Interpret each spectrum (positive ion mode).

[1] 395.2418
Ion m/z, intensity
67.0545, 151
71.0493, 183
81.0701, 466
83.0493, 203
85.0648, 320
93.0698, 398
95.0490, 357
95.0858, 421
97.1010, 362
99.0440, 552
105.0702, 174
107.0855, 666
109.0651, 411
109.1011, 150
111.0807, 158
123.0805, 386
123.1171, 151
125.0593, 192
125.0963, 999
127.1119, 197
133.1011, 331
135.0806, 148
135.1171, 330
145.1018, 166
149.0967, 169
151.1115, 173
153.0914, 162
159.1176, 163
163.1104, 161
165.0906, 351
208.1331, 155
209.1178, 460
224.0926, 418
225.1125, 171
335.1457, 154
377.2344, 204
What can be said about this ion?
Tentative composition C22H35O6+. Confidence 0.67. tR 4.3 min.
Fragment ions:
m/z 225.1125 C12H17O4+
m/z 209.1178 C12H17O3+
m/z 165.0906 C10H13O2+
m/z 159.1176 C12H15+
m/z 153.0914 C9H13O2+
m/z 151.1115 C10H15O+
m/z 149.0967 C10H13O+
m/z 145.1018 C11H13+
m/z 135.1171 C10H15+
m/z 135.0806 C9H11O+
m/z 133.1011 C10H13+
m/z 127.1119 C8H15O+
m/z 125.0963 C8H13O+
m/z 125.0593 C7H9O2+
m/z 123.1171 C9H15+
m/z 123.0805 C8H11O+
m/z 111.0807 C7H11O+
m/z 109.1011 C8H13+
m/z 109.0651 C7H9O+
m/z 107.0855 C8H11+
m/z 105.0702 C8H9+
m/z 99.0440 C5H7O2+
m/z 97.1010 C7H13+
m/z 95.0858 C7H11+
m/z 95.0490 C6H7O+
m/z 93.0698 C7H9+
m/z 85.0648 C5H9O+
m/z 83.0493 C5H7O+
m/z 81.0701 C6H9+
m/z 71.0493 C4H7O+
m/z 67.0545 C5H7+
Candidates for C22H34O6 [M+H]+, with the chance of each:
0.22 CC1(C)OC2(CCC(C)(C3CCC(C4(C)CCC(=O)O4)O3)O2)C2(C)CCC1O2
0.78 other

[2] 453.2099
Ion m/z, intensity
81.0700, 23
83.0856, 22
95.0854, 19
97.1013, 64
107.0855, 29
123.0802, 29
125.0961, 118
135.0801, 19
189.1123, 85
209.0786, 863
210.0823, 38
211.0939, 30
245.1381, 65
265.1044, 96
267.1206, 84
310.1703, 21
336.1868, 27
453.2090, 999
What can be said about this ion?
Ion C21H34NaO9+, likely [M+Na]+ of C21H34O9; structure open. Confidence 0.89. tR 4.3 min.
Fragment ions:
m/z 453.2090 C21H34NaO9+ (precursor)
m/z 267.1206 C12H20NaO5+
m/z 265.1044 C12H18NaO5+
m/z 245.1381 C12H21O5+
m/z 209.0786 C9H14NaO4+
m/z 189.1123 C9H17O4+
m/z 125.0961 C8H13O+
m/z 97.1013 C7H13+

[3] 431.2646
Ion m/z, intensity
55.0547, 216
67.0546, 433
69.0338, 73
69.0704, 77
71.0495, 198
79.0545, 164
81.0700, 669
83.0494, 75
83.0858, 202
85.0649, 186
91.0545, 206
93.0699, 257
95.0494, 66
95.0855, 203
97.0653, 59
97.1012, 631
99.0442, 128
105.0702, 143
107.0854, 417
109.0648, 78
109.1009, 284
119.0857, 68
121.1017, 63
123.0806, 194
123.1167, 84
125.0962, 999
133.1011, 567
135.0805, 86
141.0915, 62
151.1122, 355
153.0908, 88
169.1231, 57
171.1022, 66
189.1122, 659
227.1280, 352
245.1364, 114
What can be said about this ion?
Ion C22H39O8+, likely [M+H]+ of C22H38O8; structure open. Confidence 0.82. tR 4.3 min.
Fragment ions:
m/z 227.1280 C12H19O4+
m/z 189.1122 C9H17O4+
m/z 171.1022 C9H15O3+
m/z 169.1231 C10H17O2+
m/z 153.0908 C9H13O2+
m/z 151.1122 C10H15O+
m/z 141.0915 C8H13O2+
m/z 135.0805 C9H11O+
m/z 133.1011 C10H13+
m/z 125.0962 C8H13O+
m/z 123.1167 C9H15+
m/z 123.0806 C8H11O+
m/z 121.1017 C9H13+
m/z 119.0857 C9H11+
m/z 109.1009 C8H13+
m/z 109.0648 C7H9O+
m/z 107.0854 C8H11+
m/z 105.0702 C8H9+
m/z 99.0442 C5H7O2+
m/z 97.1012 C7H13+
m/z 97.0653 C6H9O+
m/z 95.0855 C7H11+
m/z 95.0494 C6H7O+
m/z 93.0699 C7H9+
m/z 91.0545 C7H7+
m/z 85.0649 C5H9O+
m/z 83.0858 C6H11+
m/z 83.0494 C5H7O+
m/z 81.0700 C6H9+
m/z 79.0545 C6H7+
m/z 71.0495 C4H7O+
m/z 69.0704 C5H9+
m/z 69.0338 C4H5O+
m/z 67.0546 C5H7+
m/z 55.0547 C4H7+

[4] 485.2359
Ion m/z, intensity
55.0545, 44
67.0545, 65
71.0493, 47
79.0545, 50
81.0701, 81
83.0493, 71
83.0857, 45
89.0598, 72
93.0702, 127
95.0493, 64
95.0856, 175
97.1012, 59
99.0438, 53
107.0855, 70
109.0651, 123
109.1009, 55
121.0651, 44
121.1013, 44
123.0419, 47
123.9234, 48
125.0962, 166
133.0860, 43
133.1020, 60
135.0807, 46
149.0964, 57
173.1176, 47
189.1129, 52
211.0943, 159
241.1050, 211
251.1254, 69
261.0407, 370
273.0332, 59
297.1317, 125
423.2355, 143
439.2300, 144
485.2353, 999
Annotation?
Tentative composition C22H38NaO10+. This ion alone may not settle the call. Confidence 0.54. tR 4.3 min.
Fragment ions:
m/z 485.2353 C22H38NaO10+ (precursor)
m/z 439.2300 C21H36NaO8+ (CH2O2 lost)
m/z 423.2355 C21H36NaO7+ (CH2O3 lost)
m/z 297.1317 C13H22NaO6+
m/z 251.1254 C12H20NaO4+
m/z 241.1050 C10H18NaO5+
m/z 211.0943 C9H16NaO4+
m/z 189.1129 C9H17O4+
m/z 173.1176 C9H17O3+
m/z 149.0964 C10H13O+
m/z 135.0807 C9H11O+
m/z 133.1020 C10H13+
m/z 133.0860 C6H13O3+
m/z 125.0962 C8H13O+
m/z 123.0419 C5H8NaO2+
m/z 121.1013 C9H13+
m/z 121.0651 C8H9O+
m/z 109.1009 C8H13+
m/z 109.0651 C7H9O+
m/z 107.0855 C8H11+
m/z 99.0438 C5H7O2+
m/z 97.1012 C7H13+
m/z 95.0856 C7H11+
m/z 95.0493 C6H7O+
m/z 93.0702 C7H9+
m/z 89.0598 C4H9O2+
m/z 83.0857 C6H11+
m/z 83.0493 C5H7O+
m/z 81.0701 C6H9+
m/z 79.0545 C6H7+
m/z 71.0493 C4H7O+
m/z 67.0545 C5H7+
m/z 55.0545 C4H7+

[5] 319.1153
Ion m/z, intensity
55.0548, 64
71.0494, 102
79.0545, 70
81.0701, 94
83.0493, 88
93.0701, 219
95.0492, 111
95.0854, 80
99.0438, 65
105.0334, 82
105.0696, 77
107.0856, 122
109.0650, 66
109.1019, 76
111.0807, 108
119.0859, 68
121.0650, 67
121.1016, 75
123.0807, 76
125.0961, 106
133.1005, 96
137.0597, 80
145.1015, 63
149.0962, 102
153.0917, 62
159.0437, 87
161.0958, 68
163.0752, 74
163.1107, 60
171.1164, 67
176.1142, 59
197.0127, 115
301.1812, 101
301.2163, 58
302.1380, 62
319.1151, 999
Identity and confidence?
Tentative composition C15H20NaO6+. Confidence 0.51. tR 4.3 min.
Fragment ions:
m/z 319.1151 C15H20NaO6+ (precursor)
m/z 171.1164 C13H15+
m/z 163.0752 C10H11O2+
m/z 161.0958 C11H13O+
m/z 159.0437 C10H7O2+
m/z 153.0917 C9H13O2+
m/z 149.0962 C10H13O+
m/z 145.1015 C11H13+
m/z 137.0597 C8H9O2+
m/z 133.1005 C10H13+
m/z 125.0961 C8H13O+
m/z 123.0807 C8H11O+
m/z 121.1016 C9H13+
m/z 121.0650 C8H9O+
m/z 119.0859 C9H11+
m/z 111.0807 C7H11O+
m/z 109.1019 C8H13+
m/z 109.0650 C7H9O+
m/z 107.0856 C8H11+
m/z 105.0696 C8H9+
m/z 105.0334 C7H5O+
m/z 99.0438 C5H7O2+
m/z 95.0854 C7H11+
m/z 95.0492 C6H7O+
m/z 93.0701 C7H9+
m/z 83.0493 C5H7O+
m/z 81.0701 C6H9+
m/z 79.0545 C6H7+
m/z 71.0494 C4H7O+
m/z 55.0548 C4H7+

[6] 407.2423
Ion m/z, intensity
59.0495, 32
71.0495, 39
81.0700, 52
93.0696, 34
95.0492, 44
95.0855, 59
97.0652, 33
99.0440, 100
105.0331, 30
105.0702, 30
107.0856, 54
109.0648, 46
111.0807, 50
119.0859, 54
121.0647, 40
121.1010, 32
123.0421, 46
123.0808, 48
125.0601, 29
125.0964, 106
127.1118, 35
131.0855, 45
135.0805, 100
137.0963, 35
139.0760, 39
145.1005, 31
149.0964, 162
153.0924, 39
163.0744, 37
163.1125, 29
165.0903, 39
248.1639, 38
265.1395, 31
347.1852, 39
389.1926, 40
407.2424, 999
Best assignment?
Formula candidates: C23H35O6+ 0.69. Top candidate: [M+H]+ of C23H34O6. Assuming C23H35O6+: fragment formulas: 347.1852 C20H27O5+, 165.0903 C10H13O2+, 163.1125 C11H15O+, 149.0964 C10H13O+, 145.1005 C11H13+, 139.0760 C8H11O2+, 137.0963 C9H13O+, 135.0805 C9H11O+, 131.0855 C10H11+, 127.1118 C8H15O+, 125.0964 C8H13O+, 125.0601 C7H9O2+, 123.0808 C8H11O+, 121.1010 C9H13+, 121.0647 C8H9O+, 119.0859 C9H11+, 111.0807 C7H11O+, 109.0648 C7H9O+, 107.0856 C8H11+, 105.0702 C8H9+, 105.0331 C7H5O+, 99.0440 C5H7O2+, 97.0652 C6H9O+, 95.0855 C7H11+, 95.0492 C6H7O+, 93.0696 C7H9+, 81.0700 C6H9+, 71.0495 C4H7O+, 59.0495 C3H7O+. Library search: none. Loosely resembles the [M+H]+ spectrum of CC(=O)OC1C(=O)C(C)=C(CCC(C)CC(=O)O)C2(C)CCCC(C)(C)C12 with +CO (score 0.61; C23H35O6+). tR 4.3 min.

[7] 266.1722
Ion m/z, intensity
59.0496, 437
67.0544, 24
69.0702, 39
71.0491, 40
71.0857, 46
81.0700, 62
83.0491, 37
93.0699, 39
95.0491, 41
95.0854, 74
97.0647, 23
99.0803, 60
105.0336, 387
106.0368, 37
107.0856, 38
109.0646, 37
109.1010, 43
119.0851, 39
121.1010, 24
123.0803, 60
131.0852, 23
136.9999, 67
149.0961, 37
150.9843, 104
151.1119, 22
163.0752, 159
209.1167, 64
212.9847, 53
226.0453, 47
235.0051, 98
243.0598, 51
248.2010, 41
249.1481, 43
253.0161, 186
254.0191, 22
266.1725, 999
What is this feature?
Tentative composition C13H25NNaO3+. This ion alone may not settle the call. Confidence 0.65. tR 4.3 min.
Fragment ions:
m/z 266.1725 C13H25NNaO3+ (precursor)
m/z 151.1119 C10H15O+
m/z 149.0961 C10H13O+
m/z 131.0852 C10H11+
m/z 123.0803 C8H11O+
m/z 121.1010 C9H13+
m/z 119.0851 C9H11+
m/z 109.1010 C8H13+
m/z 109.0646 C7H9O+
m/z 107.0856 C8H11+
m/z 105.0336 C7H5O+
m/z 99.0803 C6H11O+
m/z 97.0647 C6H9O+
m/z 95.0854 C7H11+
m/z 95.0491 C6H7O+
m/z 93.0699 C7H9+
m/z 83.0491 C5H7O+
m/z 81.0700 C6H9+
m/z 71.0857 C5H11+
m/z 71.0491 C4H7O+
m/z 69.0702 C5H9+
m/z 67.0544 C5H7+
m/z 59.0496 C3H7O+

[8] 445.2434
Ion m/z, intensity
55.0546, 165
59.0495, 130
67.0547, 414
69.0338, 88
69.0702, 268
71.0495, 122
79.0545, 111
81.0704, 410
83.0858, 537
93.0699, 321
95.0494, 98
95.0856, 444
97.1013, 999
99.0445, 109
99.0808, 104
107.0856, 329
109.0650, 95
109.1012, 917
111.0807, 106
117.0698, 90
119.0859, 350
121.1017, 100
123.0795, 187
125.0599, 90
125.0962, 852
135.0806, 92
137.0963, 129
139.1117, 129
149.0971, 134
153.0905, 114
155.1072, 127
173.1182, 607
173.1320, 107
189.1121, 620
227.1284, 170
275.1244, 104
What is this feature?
Ion C22H37O9+, likely [M+H]+ of C22H36O9; structure open. Confidence 0.70. tR 4.3 min.
Fragment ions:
m/z 227.1284 C12H19O4+
m/z 189.1121 C9H17O4+
m/z 173.1320 C13H17+
m/z 173.1182 C9H17O3+
m/z 155.1072 C9H15O2+
m/z 153.0905 C9H13O2+
m/z 149.0971 C10H13O+
m/z 139.1117 C9H15O+
m/z 137.0963 C9H13O+
m/z 135.0806 C9H11O+
m/z 125.0962 C8H13O+
m/z 125.0599 C7H9O2+
m/z 121.1017 C9H13+
m/z 119.0859 C9H11+
m/z 117.0698 C9H9+
m/z 111.0807 C7H11O+
m/z 109.1012 C8H13+
m/z 109.0650 C7H9O+
m/z 107.0856 C8H11+
m/z 99.0808 C6H11O+
m/z 99.0445 C5H7O2+
m/z 97.1013 C7H13+
m/z 95.0856 C7H11+
m/z 95.0494 C6H7O+
m/z 93.0699 C7H9+
m/z 83.0858 C6H11+
m/z 81.0704 C6H9+
m/z 79.0545 C6H7+
m/z 71.0495 C4H7O+
m/z 69.0702 C5H9+
m/z 69.0338 C4H5O+
m/z 67.0547 C5H7+
m/z 59.0495 C3H7O+
m/z 55.0546 C4H7+

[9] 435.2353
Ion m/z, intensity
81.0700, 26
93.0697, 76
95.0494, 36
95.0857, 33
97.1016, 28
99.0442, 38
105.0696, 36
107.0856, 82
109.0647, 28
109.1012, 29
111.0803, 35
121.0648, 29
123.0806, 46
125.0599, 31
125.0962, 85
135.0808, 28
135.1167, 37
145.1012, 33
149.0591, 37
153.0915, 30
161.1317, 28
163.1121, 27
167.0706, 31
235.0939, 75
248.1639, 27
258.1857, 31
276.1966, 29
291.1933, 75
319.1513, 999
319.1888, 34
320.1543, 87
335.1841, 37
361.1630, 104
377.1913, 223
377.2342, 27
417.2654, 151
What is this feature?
Tentative composition C22H36NaO7+. Confidence 0.68. tR 4.3 min.
Fragment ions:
m/z 361.1630 C18H26NaO6+ (C4H10O lost)
m/z 319.1513 C16H24NaO5+
m/z 291.1933 C16H28NaO3+
m/z 235.0939 C11H16NaO4+
m/z 125.0962 C8H13O+
m/z 123.0806 C8H11O+
m/z 107.0856 C8H11+
m/z 93.0697 C7H9+

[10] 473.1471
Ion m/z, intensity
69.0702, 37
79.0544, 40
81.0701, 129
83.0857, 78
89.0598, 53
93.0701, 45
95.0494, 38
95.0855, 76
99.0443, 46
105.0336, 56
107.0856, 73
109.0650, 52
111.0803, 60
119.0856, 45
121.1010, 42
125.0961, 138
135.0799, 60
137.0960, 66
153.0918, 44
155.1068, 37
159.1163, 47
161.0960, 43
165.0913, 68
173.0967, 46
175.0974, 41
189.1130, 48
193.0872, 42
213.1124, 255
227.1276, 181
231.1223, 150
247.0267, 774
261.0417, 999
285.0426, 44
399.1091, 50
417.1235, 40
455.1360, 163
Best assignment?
Precursor loses H2O to 455.1360. By mass alone: 137.0960 C9H13O+, 125.0961 C8H13O+, 109.0650 C7H9O+, 107.0856 C8H11+, 95.0855 C7H11+, 89.0598 C4H9O2+, 83.0857 C6H11+, 81.0701 C6H9+. Formula candidates: C24H26ClN2O6+ 0.11. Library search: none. tR 4.3 min.

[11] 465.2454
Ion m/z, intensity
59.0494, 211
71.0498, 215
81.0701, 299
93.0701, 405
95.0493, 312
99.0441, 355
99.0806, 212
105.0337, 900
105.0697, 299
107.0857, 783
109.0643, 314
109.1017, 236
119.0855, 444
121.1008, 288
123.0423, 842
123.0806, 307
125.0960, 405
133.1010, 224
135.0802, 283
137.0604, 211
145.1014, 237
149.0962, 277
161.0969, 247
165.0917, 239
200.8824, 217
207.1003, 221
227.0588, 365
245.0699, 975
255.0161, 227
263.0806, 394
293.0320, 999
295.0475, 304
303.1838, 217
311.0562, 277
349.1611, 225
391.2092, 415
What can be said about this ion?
By mass alone: 165.0917 C10H13O2+, 149.0962 C10H13O+, 145.1014 C11H13+, 137.0604 C8H9O2+, 133.1010 C10H13+, 125.0960 C8H13O+, 123.0806 C8H11O+, 121.1008 C9H13+, 119.0855 C9H11+, 109.1017 C8H13+, 107.0857 C8H11+, 105.0697 C8H9+, 99.0806 C6H11O+, 99.0441 C5H7O2+, 95.0493 C6H7O+, 93.0701 C7H9+, 81.0701 C6H9+, 71.0498 C4H7O+, 59.0494 C3H7O+. No formula scored well. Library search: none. tR 4.3 min.

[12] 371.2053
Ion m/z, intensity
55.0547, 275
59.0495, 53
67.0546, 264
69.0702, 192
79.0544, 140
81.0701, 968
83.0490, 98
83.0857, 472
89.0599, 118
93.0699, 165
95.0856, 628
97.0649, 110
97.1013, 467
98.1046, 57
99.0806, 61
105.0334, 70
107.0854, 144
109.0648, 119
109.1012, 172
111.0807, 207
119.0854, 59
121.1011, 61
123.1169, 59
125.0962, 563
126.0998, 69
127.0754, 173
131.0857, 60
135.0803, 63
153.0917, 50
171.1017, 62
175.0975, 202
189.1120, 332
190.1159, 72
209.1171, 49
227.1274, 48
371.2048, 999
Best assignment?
Tentative composition C19H31O7+. This ion alone may not settle the call. Confidence 0.80. tR 4.3 min.
Fragment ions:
m/z 371.2048 C19H31O7+ (precursor)
m/z 227.1274 C12H19O4+
m/z 209.1171 C12H17O3+
m/z 189.1120 C9H17O4+
m/z 175.0975 C8H15O4+
m/z 171.1017 C9H15O3+
m/z 153.0917 C9H13O2+
m/z 135.0803 C9H11O+
m/z 131.0857 C10H11+
m/z 127.0754 C7H11O2+
m/z 125.0962 C8H13O+
m/z 123.1169 C9H15+
m/z 121.1011 C9H13+
m/z 119.0854 C9H11+
m/z 111.0807 C7H11O+
m/z 109.1012 C8H13+
m/z 109.0648 C7H9O+
m/z 107.0854 C8H11+
m/z 105.0334 C7H5O+
m/z 99.0806 C6H11O+
m/z 97.1013 C7H13+
m/z 97.0649 C6H9O+
m/z 95.0856 C7H11+
m/z 93.0699 C7H9+
m/z 89.0599 C4H9O2+
m/z 83.0857 C6H11+
m/z 83.0490 C5H7O+
m/z 81.0701 C6H9+
m/z 79.0544 C6H7+
m/z 69.0702 C5H9+
m/z 67.0546 C5H7+
m/z 59.0495 C3H7O+
m/z 55.0547 C4H7+

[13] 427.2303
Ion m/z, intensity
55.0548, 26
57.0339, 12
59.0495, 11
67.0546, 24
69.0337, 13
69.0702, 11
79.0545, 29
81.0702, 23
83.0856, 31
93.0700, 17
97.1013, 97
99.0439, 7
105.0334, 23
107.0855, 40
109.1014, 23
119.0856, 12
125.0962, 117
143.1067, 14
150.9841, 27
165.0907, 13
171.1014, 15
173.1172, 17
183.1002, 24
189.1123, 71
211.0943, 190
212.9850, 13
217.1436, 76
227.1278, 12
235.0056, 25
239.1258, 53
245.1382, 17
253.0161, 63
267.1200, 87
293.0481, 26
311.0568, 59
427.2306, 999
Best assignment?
Tentative composition C20H36NaO8+. tR 4.3 min.
Fragment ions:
m/z 427.2306 C20H36NaO8+ (precursor)
m/z 267.1200 C12H20NaO5+
m/z 245.1382 C12H21O5+
m/z 239.1258 C11H20NaO4+
m/z 227.1278 C12H19O4+
m/z 217.1436 C11H21O4+
m/z 211.0943 C9H16NaO4+
m/z 189.1123 C9H17O4+
m/z 183.1002 C8H16NaO3+
m/z 173.1172 C9H17O3+
m/z 171.1014 C9H15O3+
m/z 165.0907 C10H13O2+
m/z 150.9841 CH4NaO7+
m/z 143.1067 C8H15O2+
m/z 125.0962 C8H13O+
m/z 119.0856 C9H11+
m/z 109.1014 C8H13+
m/z 107.0855 C8H11+
m/z 105.0334 C7H5O+
m/z 97.1013 C7H13+
m/z 93.0700 C7H9+
m/z 83.0856 C6H11+
m/z 81.0702 C6H9+
m/z 79.0545 C6H7+
m/z 69.0702 C5H9+
m/z 69.0337 C4H5O+
m/z 67.0546 C5H7+
m/z 59.0495 C3H7O+
m/z 57.0339 C3H5O+
m/z 55.0548 C4H7+

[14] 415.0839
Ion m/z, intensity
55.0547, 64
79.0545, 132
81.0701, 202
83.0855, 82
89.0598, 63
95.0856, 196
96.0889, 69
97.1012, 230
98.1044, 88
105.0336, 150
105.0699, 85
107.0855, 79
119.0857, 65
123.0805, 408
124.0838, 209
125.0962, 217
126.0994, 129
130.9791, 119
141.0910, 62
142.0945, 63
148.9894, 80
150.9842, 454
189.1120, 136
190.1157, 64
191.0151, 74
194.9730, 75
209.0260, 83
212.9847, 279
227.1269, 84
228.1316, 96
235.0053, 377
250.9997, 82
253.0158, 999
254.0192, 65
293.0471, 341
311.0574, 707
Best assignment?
Reads as iron adduct ion (FeC17H26NO5Cl+). Confidence 0.63. tR 4.3 min.

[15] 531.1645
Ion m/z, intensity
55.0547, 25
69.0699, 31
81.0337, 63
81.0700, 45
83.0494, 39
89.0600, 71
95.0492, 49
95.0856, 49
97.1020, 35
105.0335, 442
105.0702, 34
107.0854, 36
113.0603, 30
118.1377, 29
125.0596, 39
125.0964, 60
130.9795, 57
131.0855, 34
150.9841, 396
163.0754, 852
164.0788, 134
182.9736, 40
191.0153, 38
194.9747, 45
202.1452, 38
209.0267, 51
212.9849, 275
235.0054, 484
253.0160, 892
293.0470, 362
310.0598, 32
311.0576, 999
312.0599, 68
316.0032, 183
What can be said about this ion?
By mass alone: 125.0964 C8H13O+, 89.0600 C4H9O2+, 81.0337 C5H5O+. No formula scored well. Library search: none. tR 4.3 min.

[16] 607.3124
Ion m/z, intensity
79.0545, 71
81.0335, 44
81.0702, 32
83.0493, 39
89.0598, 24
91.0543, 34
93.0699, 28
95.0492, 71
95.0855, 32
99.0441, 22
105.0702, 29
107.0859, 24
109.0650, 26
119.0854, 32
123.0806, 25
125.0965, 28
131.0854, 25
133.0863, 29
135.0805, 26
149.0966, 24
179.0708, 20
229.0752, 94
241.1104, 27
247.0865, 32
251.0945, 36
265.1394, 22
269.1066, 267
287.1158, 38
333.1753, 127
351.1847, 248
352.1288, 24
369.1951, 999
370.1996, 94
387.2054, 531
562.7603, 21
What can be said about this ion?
Tentative composition C33H43N4O7+. This scan alone may not settle the call. Confidence 0.59. tR 4.4 min.
Fragment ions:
m/z 387.2054 C25H27N2O2+
m/z 369.1951 C25H25N2O+
m/z 351.1847 C25H23N2+
m/z 269.1066 C19H13N2+
m/z 229.0752 C16H9N2+
m/z 95.0492 C6H7O+
m/z 81.0335 C5H5O+
m/z 79.0545 C6H7+

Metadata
MS platform: Q Exactive
Run type: blank
Method: C18 RP-UHPLC Q Exactive positive
Dataset: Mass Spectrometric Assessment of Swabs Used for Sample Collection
Keywords: Swab, metabolomics, GNPS, feces
